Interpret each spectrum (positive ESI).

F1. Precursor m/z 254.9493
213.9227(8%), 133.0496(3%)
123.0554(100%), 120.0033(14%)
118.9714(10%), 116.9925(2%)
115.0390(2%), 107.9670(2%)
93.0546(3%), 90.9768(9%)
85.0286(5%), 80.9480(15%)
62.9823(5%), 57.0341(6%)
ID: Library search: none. No confident formula. Eluted at 15 s.

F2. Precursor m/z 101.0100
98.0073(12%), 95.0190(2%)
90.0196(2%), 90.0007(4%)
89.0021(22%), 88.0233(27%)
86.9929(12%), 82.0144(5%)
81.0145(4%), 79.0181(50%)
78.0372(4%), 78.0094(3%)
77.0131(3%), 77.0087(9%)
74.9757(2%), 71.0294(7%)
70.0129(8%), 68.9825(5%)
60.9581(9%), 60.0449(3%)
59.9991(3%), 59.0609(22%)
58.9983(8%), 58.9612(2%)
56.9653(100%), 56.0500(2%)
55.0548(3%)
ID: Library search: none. No confident formula. Eluted at 20 s.

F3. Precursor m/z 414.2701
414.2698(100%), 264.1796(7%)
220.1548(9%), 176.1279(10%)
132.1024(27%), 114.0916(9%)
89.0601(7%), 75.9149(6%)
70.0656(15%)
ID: Ion C18H40NO9+, likely [M+H]+ of C18H39NO9; structure open. Confidence 0.82. Eluted at 89 s.
Ranked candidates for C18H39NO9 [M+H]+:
  OCCOCCOCCNCCOCCOCCOCCOCCOCCO (0.34)
  OCCOCCOCCOCCNCCOCCOCCOCCOCCO (0.21)
  OCCOCCNCCOCCOCCOCCOCCOCCOCCO (0.05)
  something else (0.40)
Peak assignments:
  m/z 414.2698 C18H40NO9+ precursor
  m/z 264.1796 C12H26NO5+
  m/z 220.1548 C10H22NO4+
  m/z 176.1279 C8H18NO3+
  m/z 132.1024 C6H14NO2+
  m/z 114.0916 C6H12NO+
  m/z 89.0601 C4H9O2+
  m/z 70.0656 C4H8N+

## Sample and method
Source given for the study: environmental samples
MS platform: Q Exactive
Preparation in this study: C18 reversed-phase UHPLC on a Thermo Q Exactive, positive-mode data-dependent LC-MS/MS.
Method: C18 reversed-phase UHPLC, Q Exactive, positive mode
Project: EMP 500 Metabolomics
